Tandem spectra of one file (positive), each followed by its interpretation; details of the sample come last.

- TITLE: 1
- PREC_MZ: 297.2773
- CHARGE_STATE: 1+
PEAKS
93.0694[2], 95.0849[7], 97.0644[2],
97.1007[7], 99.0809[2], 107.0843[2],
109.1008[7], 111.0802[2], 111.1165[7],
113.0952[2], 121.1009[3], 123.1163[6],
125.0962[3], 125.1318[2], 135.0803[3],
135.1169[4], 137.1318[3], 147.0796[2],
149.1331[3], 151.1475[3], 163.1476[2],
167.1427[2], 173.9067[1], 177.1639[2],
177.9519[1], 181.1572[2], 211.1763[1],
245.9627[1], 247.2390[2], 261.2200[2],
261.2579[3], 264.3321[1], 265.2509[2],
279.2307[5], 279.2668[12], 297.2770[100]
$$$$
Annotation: By mass alone: 167.1427 C11H19O+, 151.1475 C11H19+, 137.1318 C10H17+, 125.1318 C9H17+, 125.0962 C8H13O+, 123.1163 C9H15+, 111.1165 C8H15+, 111.0802 C7H11O+, 109.1008 C8H13+, 97.1007 C7H13+, 97.0644 C6H9O+, 95.0849 C7H11+, 93.0694 C7H9+. Observed at 24.9 min.

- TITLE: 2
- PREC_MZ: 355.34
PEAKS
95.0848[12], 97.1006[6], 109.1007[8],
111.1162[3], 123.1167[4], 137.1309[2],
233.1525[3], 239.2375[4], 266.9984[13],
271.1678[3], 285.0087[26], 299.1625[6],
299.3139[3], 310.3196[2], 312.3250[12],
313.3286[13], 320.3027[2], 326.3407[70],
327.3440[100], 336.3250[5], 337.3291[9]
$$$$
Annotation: By mass alone: 109.1007 C8H13+, 97.1006 C7H13+, 95.0848 C7H11+. Observed at 24.9 min.

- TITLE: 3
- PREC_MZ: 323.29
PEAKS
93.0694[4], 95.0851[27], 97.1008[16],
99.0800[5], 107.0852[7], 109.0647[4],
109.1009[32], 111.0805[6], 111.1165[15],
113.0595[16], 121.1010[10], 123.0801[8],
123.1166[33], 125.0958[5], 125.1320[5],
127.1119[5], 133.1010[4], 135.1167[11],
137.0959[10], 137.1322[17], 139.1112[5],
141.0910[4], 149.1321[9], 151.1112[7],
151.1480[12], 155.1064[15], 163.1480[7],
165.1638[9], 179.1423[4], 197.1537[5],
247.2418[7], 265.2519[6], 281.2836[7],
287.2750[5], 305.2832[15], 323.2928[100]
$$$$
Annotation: By mass alone: 123.1166 C9H15+, 123.0801 C8H11O+, 121.1010 C9H13+, 113.0595 C6H9O2+, 111.1165 C8H15+, 111.0805 C7H11O+, 109.1009 C8H13+, 109.0647 C7H9O+, 107.0852 C8H11+, 99.0800 C6H11O+, 97.1008 C7H13+, 95.0851 C7H11+, 93.0694 C7H9+. Observed at 25.0 min.

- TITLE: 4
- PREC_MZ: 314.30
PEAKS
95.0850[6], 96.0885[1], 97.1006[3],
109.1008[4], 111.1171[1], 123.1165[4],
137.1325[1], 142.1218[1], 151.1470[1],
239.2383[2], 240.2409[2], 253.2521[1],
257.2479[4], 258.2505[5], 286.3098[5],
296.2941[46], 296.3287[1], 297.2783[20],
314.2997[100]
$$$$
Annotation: By mass alone: 109.1008 C8H13+, 97.1006 C7H13+, 95.0850 C7H11+. Observed at 25.0 min.

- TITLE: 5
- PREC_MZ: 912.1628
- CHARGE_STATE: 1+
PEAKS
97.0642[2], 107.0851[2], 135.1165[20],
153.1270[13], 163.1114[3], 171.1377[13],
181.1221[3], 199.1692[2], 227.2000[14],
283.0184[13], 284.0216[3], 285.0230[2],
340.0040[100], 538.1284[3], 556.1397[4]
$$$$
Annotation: By mass alone: 171.1377 C10H19O2+, 153.1270 C10H17O+, 135.1165 C10H15+. Observed at 25.0 min.

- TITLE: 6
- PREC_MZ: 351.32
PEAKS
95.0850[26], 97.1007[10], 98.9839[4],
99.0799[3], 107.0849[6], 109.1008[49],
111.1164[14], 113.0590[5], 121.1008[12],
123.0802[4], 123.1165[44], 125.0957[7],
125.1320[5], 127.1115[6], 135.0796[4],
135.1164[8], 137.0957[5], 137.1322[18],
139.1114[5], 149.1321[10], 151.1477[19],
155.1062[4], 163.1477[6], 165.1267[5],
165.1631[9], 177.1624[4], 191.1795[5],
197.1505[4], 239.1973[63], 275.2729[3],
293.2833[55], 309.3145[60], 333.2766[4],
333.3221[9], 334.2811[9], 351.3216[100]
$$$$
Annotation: By mass alone: 151.1477 C11H19+, 149.1321 C11H17+, 139.1114 C9H15O+, 137.1322 C10H17+, 137.0957 C9H13O+, 135.1164 C10H15+, 127.1115 C8H15O+, 125.1320 C9H17+, 125.0957 C8H13O+, 123.1165 C9H15+, 123.0802 C8H11O+, 121.1008 C9H13+, 111.1164 C8H15+, 109.1008 C8H13+, 107.0849 C8H11+, 99.0799 C6H11O+, 97.1007 C7H13+, 95.0850 C7H11+. Observed at 25.6 min.

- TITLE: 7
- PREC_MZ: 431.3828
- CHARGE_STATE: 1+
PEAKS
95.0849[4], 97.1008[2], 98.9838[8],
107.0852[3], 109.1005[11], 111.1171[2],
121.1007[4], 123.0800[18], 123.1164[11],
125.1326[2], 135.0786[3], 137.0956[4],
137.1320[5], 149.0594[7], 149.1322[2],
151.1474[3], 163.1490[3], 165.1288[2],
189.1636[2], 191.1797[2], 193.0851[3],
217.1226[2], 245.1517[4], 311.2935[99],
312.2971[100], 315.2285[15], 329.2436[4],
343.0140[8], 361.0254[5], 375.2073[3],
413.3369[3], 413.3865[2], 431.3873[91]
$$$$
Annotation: By mass alone: 123.1164 C9H15+, 123.0800 C8H11O+, 109.1005 C8H13+. Observed at 25.6 min.

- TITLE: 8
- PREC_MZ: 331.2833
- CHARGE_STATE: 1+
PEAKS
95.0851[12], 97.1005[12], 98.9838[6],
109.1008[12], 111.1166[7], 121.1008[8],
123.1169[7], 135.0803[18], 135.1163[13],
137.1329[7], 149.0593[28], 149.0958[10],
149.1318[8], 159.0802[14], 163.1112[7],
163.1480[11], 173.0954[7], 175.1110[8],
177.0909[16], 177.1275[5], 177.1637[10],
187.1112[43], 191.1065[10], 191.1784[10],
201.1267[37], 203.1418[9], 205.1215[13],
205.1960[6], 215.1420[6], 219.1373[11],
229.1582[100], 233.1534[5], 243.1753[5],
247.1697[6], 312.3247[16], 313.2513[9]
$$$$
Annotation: By mass alone: 123.1169 C9H15+, 121.1008 C9H13+, 111.1166 C8H15+, 109.1008 C8H13+, 97.1005 C7H13+, 95.0851 C7H11+. Observed at 25.8 min.

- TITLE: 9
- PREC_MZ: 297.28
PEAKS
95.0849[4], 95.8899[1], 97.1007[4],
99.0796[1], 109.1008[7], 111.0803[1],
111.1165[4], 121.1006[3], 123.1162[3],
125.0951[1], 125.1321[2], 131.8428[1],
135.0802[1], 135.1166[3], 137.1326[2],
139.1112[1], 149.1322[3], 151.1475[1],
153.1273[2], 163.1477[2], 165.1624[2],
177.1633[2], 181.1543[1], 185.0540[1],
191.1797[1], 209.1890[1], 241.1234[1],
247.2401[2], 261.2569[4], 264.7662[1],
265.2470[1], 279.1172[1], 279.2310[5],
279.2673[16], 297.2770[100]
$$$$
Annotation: By mass alone: 153.1273 C10H17O+, 151.1475 C11H19+, 139.1112 C9H15O+, 137.1326 C10H17+, 125.1321 C9H17+, 123.1162 C9H15+, 111.1165 C8H15+, 111.0803 C7H11O+, 109.1008 C8H13+, 97.1007 C7H13+, 95.0849 C7H11+. Observed at 25.9 min.

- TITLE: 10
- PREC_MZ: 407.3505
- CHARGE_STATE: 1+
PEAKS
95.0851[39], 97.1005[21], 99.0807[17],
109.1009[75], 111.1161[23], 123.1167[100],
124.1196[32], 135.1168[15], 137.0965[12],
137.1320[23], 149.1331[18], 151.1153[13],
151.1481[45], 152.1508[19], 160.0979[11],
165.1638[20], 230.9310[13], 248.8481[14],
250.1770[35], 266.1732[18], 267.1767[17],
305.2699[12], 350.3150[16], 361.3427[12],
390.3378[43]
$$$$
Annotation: By mass alone: 165.1638 C12H21+, 151.1481 C11H19+, 137.1320 C10H17+, 135.1168 C10H15+, 123.1167 C9H15+, 111.1161 C8H15+, 109.1009 C8H13+, 99.0807 C6H11O+, 97.1005 C7H13+, 95.0851 C7H11+. Observed at 25.9 min.

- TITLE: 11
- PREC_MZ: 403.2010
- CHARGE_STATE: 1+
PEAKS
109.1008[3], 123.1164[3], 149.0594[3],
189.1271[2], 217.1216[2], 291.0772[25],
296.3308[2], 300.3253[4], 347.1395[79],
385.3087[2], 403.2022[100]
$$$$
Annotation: Not annotated. Observed at 25.9 min.

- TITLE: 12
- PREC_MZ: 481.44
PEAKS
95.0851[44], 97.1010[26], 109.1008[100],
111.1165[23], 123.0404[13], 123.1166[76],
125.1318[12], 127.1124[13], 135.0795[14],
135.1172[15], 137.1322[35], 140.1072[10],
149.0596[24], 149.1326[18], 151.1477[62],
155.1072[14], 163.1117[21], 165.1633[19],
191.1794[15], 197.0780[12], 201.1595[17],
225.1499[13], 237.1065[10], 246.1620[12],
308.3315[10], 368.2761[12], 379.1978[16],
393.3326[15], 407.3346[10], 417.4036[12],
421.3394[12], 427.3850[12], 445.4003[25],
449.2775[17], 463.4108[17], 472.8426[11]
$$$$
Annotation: By mass alone: 165.1633 C12H21+, 163.1117 C11H15O+, 151.1477 C11H19+, 149.1326 C11H17+, 140.1072 C8H14NO+, 137.1322 C10H17+, 125.1318 C9H17+, 123.1166 C9H15+, 111.1165 C8H15+, 109.1008 C8H13+, 97.1010 C7H13+, 95.0851 C7H11+. Observed at 26.0 min.

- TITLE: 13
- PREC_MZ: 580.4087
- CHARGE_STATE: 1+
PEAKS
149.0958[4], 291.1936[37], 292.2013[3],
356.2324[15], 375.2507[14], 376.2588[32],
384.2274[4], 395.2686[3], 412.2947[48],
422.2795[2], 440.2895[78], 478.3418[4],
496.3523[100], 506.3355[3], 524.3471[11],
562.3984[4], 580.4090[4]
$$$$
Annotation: No confident match or formula. Observed at 26.2 min.

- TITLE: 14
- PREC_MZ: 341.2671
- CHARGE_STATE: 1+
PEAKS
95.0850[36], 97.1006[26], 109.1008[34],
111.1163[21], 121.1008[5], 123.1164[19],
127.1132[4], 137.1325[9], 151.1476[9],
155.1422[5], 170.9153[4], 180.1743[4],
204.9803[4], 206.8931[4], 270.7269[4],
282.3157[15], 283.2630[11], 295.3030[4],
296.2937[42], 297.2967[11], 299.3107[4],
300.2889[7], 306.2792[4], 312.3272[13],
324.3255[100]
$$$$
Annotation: By mass alone: 151.1476 C11H19+, 137.1325 C10H17+, 123.1164 C9H15+, 121.1008 C9H13+, 111.1163 C8H15+, 109.1008 C8H13+, 97.1006 C7H13+, 95.0850 C7H11+. Observed at 26.3 min.

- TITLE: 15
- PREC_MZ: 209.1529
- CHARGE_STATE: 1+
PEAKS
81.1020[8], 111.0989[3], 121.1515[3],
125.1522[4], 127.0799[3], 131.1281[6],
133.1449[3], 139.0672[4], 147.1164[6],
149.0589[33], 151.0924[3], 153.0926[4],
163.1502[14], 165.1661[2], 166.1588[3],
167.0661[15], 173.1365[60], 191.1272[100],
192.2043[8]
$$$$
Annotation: By mass alone: 147.1164 C11H15+, 131.1281 C5H15N4+. Observed at 26.5 min.

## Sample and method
Species: Homo sapiens
Instrument: LTQ Orbitrap Velos
Preparation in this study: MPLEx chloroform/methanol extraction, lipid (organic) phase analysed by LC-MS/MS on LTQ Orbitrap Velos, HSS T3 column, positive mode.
Material: primary human microvascular endothelial cells
Time: 0 h
Treatment: icMERS-CoV infection
Extract: MPLEx chloroform phase (lipids)
Method: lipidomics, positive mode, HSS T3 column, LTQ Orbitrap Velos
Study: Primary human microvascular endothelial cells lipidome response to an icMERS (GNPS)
